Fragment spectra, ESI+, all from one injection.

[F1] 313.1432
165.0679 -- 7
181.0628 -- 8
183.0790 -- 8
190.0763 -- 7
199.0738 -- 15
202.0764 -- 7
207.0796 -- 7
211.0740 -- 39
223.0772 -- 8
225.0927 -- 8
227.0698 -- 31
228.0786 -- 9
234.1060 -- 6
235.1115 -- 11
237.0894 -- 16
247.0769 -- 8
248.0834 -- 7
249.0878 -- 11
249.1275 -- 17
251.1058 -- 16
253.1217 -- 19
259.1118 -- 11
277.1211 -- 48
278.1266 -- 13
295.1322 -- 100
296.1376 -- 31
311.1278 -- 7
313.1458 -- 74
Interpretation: Losses from the precursor: H2O to 295.1322, 2 H2O to 277.1211, C2H4O2 to 253.1217, CH2O2 + H2O to 249.1275. Candidate ion formulas, none certain: C19H21O4+ (score 0.96, explains 60%). If C19H21O4+: fragment formulas: 295.1322 C19H19O3+, 277.1211 C19H17O2+, 259.1118 C19H15O+, 253.1217 C17H17O2+, 251.1058 C17H15O2+, 249.1275 C18H17O+, 235.1115 C17H15O+, 227.0698 C14H11O3+, 211.0740 C14H11O2+, 207.0796 C15H11O+. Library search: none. Retention 3.9 min.

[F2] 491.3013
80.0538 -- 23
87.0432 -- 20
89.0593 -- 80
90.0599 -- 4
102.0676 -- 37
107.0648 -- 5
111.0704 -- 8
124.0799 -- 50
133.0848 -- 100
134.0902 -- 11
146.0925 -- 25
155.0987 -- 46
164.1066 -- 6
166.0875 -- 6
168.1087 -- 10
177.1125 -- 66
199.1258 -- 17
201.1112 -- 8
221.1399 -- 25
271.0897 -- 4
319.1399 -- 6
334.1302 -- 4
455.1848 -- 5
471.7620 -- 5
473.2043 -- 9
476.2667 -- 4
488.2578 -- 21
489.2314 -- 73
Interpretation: Best ion formula, uncertain: C28H43O7+. A better scan would help confirm this. Retention 3.6 min.
Assigned peaks: 201.1112 = C10H17O4+; 87.0432 = C4H7O2+

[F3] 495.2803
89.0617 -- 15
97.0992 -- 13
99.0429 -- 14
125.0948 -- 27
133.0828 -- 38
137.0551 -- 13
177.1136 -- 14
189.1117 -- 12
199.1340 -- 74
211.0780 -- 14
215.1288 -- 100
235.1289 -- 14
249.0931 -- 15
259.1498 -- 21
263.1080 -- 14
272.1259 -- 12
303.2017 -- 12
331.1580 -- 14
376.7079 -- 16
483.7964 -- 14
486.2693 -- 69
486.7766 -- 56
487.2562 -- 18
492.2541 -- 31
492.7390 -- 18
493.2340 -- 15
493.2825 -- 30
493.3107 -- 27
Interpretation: Best ion formula, uncertain: C23H43O11+. A better scan would help confirm this. Retention 3.9 min.

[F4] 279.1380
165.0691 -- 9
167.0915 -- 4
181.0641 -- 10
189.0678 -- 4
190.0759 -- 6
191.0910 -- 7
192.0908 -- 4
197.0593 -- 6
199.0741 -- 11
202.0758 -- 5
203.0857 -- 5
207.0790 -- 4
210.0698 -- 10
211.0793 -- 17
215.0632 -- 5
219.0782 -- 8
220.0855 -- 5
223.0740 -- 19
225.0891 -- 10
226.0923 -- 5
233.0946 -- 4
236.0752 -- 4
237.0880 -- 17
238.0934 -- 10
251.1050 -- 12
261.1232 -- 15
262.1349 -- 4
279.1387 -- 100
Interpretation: Best ion formula, uncertain: C19H19O2+. Retention 3.7 min.

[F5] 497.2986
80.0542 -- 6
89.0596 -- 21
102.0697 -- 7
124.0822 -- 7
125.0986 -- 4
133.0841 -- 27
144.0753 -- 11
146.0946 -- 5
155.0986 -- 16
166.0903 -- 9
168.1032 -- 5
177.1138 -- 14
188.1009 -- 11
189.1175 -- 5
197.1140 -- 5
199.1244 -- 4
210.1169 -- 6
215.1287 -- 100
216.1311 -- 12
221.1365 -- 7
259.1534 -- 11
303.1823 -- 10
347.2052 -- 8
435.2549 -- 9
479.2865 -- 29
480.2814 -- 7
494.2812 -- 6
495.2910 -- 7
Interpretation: Losses from the precursor: H2O to 479.2865. Small ions: 89.0596 C4H9O2+. Formula: undetermined. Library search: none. Retention 3.6 min.

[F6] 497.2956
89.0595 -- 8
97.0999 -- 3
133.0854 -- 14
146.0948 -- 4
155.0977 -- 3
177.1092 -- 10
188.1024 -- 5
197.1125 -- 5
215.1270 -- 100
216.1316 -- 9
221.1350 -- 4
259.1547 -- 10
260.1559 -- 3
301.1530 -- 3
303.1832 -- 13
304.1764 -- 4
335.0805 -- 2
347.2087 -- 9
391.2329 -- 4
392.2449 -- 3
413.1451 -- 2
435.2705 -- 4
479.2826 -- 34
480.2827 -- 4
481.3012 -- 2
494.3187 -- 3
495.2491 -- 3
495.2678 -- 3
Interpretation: Best ion formula, uncertain: C23H45O11+. A better scan would help confirm this. Retention 3.6 min.
Assigned peaks: 479.2826 = C23H43O10+ (loss of H2O); 259.1547 = C13H23O5+; 215.1270 = C11H19O4+; 133.0854 = C6H13O3+; 89.0595 = C4H9O2+
Possible structures for C23H44O11 [M+H]+ (probability): C#CCOCCOCCOCCOCCOCCOCCOCCOCCOCCOCCO, p=13%; something else, p=87%

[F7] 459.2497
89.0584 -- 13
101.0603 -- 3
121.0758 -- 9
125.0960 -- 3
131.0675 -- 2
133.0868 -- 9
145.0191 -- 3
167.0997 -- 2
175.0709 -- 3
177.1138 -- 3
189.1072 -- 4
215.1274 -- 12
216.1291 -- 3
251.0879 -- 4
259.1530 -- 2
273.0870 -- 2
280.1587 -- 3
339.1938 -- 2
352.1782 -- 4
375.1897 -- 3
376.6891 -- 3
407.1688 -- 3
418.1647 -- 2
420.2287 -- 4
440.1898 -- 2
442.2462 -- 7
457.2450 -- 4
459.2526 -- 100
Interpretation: Small ions: 125.0960 C8H13O+, 121.0758 C7H9N2+, 101.0603 C5H9O2+. Formula: undetermined. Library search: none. Retention 3.8 min.

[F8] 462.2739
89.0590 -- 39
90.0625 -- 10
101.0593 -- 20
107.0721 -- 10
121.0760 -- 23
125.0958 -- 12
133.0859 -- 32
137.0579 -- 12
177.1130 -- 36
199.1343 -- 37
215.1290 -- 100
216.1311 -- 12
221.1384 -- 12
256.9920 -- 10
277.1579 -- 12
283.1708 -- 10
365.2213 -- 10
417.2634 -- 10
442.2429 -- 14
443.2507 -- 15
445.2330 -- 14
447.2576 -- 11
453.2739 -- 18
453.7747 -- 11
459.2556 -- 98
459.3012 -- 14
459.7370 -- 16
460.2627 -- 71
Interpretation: Small ions: 133.0859 C6H13O3+, 125.0958 C8H13O+, 121.0760 C7H9N2+, 89.0590 C4H9O2+. Formula: undetermined. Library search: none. Retention 3.8 min.

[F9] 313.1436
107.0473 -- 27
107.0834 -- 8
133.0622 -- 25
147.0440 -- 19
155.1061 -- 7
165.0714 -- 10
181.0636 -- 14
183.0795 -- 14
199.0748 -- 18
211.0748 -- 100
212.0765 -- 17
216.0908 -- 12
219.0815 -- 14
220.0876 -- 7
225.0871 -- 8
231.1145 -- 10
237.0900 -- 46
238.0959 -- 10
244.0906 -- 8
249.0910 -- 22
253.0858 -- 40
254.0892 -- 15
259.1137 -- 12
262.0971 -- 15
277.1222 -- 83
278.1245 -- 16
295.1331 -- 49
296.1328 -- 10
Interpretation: Ion C19H21O4+, likely [M+H]+ of C19H20O4; structure open. Retention 3.5 min.
Assigned peaks: 295.1331 = C19H19O3+ (loss of H2O); 277.1222 = C19H17O2+ (loss of 2 H2O); 253.0858 = C16H13O3+ (loss of C3H8O); 249.0910 = C17H13O2+ (loss of C2H8O2); 237.0900 = C16H13O2+ (loss of C3H8O2); 211.0748 = C14H11O2+; 199.0748 = C13H11O2+; 183.0795 = C13H11O+; 181.0636 = C13H9O+; 155.1061 = C9H15O2+; 147.0440 = C9H7O2+
Possible structures for C19H20O4 [M+H]+ (probability): O=C1CCc2ccc(O)c(c2)-c2cc(ccc2O)CCC(O)C1, p=26%; something else, p=74%

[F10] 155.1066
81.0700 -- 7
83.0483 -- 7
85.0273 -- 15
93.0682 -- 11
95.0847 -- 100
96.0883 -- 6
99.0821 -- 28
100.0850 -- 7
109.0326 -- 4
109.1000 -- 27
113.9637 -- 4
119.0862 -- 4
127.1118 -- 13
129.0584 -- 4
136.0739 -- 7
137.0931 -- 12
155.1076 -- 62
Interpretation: Ion C9H15O2+, likely [M+H]+ of C9H14O2; structure open. A better scan would help confirm this. Retention 3.5 min.
Assigned peaks: 155.1076 = C9H15O2+ (precursor); 127.1118 = C8H15O+ (loss of CO); 119.0862 = C9H11+ (loss of 2 H2O); 109.1000 = C8H13+ (loss of CH2O2); 95.0847 = C7H11+ (loss of C2H4O2); 85.0273 = C4H5O2+ (loss of C5H10); 83.0483 = C5H7O+ (loss of C4H8O); 81.0700 = C6H9+ (loss of C3H6O2)

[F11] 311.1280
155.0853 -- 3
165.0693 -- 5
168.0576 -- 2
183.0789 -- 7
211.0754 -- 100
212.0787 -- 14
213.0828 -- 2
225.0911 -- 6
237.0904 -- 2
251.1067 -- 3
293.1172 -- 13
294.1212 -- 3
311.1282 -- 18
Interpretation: Ion C19H19O4+, likely [M+H]+ of C19H18O4; structure open. Retention 3.7 min.
Assigned peaks: 311.1282 = C19H19O4+ (precursor); 293.1172 = C19H17O3+ (loss of H2O); 225.0911 = C15H13O2+ (loss of C4H6O2); 211.0754 = C14H11O2+; 165.0693 = C13H9+
Possible structures for C19H18O4 [M+H]+ (probability): O=C1CCc2ccc(O)c(c2)-c2cc(ccc2O)CCC(=O)C1 (in silico), p=7%; O=C1C=CC(O)Cc2ccc(O)c(c2)-c2cc(ccc2O)CC1, p=6%; something else, p=87%

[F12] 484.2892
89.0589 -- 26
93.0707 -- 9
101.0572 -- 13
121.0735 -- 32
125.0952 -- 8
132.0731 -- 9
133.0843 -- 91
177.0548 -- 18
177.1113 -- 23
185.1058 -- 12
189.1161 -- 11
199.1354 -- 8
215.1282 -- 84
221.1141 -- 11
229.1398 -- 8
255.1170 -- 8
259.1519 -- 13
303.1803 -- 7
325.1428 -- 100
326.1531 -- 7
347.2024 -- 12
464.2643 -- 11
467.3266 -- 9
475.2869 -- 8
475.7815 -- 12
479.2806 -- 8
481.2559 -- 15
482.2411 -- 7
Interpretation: Best ion formula, uncertain: C25H42NO8+. A better scan would help confirm this. Retention 3.9 min.

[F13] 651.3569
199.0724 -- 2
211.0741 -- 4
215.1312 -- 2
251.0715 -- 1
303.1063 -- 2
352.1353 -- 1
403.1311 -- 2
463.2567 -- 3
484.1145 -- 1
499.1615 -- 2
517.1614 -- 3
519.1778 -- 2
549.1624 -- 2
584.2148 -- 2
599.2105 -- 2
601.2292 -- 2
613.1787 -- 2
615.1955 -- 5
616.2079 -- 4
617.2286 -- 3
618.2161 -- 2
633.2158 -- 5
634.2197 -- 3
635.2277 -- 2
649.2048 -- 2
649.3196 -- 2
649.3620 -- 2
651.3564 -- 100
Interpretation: Composition C29H56NaO14+; not identified further. Another ion of the same compound would help confirm this. Retention 3.7 min.

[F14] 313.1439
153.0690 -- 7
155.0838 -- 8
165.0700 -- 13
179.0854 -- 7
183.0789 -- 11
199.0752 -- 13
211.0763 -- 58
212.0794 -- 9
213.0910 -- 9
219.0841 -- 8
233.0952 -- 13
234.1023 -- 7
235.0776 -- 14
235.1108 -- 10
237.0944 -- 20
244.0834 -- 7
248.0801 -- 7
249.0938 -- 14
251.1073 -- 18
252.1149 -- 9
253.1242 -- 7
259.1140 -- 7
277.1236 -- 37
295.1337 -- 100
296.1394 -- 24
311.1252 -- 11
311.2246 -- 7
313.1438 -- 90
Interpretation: Best ion formula, uncertain: C19H21O4+. A better scan would help confirm this. Retention 3.9 min.

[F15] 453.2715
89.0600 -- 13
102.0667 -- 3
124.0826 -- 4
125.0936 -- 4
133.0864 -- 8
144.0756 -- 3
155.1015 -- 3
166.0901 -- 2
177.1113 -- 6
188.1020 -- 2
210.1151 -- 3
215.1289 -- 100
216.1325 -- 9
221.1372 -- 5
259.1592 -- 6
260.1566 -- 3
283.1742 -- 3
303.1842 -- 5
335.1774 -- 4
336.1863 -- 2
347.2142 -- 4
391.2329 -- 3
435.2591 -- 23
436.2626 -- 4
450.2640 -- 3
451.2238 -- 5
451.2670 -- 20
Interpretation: Best ion formula, uncertain: C21H41O10+. A better scan would help confirm this. Retention 3.5 min.

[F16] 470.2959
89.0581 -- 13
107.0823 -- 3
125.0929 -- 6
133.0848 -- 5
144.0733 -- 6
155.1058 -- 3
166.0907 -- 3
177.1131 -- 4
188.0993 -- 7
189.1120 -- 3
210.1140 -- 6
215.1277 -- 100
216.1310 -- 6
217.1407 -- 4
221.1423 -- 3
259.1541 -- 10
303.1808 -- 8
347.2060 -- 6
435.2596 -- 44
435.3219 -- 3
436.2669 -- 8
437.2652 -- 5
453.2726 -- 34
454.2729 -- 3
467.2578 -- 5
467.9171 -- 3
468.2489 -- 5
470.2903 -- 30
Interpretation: Ion C21H44NO10+, likely [M+NH4]+ of C21H40O10; structure open. A better scan would help confirm this. Retention 3.6 min.
Assigned peaks: 470.2903 = C21H44NO10+ (precursor); 435.2596 = C21H39O9+ (loss of H2O + NH3); 215.1277 = C11H19O4+; 133.0848 = C6H13O3+
Possible structures for C21H40O10 [M+NH4]+ (probability): O=C(O)CCCCCCCC(=O)OCCOCCOCCOCCOCCOCCO (in silico), p=14%; something else, p=86%

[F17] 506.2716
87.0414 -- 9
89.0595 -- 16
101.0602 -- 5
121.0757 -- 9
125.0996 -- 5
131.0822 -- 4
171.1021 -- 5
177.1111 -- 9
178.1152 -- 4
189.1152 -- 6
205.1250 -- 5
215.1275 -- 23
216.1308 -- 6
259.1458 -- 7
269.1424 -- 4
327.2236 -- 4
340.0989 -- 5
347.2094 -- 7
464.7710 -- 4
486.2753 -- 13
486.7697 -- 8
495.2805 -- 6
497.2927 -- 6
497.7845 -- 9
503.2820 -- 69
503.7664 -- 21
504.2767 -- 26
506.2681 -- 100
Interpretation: Small ions: 121.0757 C7H9N2+, 101.0602 C5H9O2+, 89.0595 C4H9O2+. Formula: undetermined. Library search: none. Retention 3.9 min.

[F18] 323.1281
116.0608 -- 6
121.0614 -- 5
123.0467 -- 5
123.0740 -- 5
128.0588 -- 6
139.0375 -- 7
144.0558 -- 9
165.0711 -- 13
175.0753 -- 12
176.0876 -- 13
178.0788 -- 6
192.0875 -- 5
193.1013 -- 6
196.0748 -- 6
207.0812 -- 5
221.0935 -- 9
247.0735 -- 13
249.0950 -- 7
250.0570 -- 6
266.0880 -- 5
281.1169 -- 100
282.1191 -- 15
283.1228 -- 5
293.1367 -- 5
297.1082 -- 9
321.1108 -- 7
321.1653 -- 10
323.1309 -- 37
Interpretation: Ion C20H19O4+, likely [M+H]+ of C20H18O4; structure open. Retention 3.8 min.
Assigned peaks: 323.1309 = C20H19O4+ (precursor); 281.1169 = C18H17O3+ (loss of C2H2O); 193.1013 = C15H13+; 175.0753 = C11H11O2+

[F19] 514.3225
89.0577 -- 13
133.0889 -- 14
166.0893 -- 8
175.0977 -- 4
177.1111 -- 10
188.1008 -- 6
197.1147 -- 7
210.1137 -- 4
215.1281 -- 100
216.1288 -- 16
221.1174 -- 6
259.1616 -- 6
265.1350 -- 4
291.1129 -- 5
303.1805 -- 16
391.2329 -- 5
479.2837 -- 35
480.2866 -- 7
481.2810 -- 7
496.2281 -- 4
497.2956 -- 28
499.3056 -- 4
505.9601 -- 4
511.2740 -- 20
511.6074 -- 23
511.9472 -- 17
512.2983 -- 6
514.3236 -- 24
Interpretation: Ion C23H48NO11+, likely [M+NH4]+ of C23H44O11; structure open. A better scan would help confirm this. Retention 3.6 min.
Assigned peaks: 514.3236 = C23H48NO11+ (precursor); 497.2956 = C23H45O11+ (loss of NH3); 479.2837 = C23H43O10+ (loss of H2O + NH3); 221.1174 = C13H17O3+; 215.1281 = C11H19O4+; 177.1111 = C8H17O4+
Possible structures for C23H44O11 [M+NH4]+ (probability): O=C(O)CCCCCCCC(=O)OCCOCCOCCOCCOCCOCCOCCO (in silico), p=16%; something else, p=84%
